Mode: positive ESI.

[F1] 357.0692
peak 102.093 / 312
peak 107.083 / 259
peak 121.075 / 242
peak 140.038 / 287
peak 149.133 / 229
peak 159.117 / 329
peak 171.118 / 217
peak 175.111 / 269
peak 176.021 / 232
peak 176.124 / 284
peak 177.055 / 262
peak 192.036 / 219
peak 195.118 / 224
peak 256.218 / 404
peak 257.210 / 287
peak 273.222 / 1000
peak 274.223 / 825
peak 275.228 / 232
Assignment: Low-mass fragments fit 149.133 C11H17+, 102.093 C5H12NO+. Retention time: 327 s.

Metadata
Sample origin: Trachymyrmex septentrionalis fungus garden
MS platform: maXis
Study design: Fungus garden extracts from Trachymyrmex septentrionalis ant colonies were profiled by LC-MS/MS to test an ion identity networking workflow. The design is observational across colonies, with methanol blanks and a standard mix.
Sample: extract: dichloromethane-methanol 2:1; latitude and longitude as deposited: 32.88 N, 81.95 W; method: reverse phase C18, ESI positive, maXis Q-TOF; material: fungus garden
Project: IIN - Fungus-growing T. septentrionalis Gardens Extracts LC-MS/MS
Keywords: Trachymyrmex septentrionalis, Fungus-growing ants
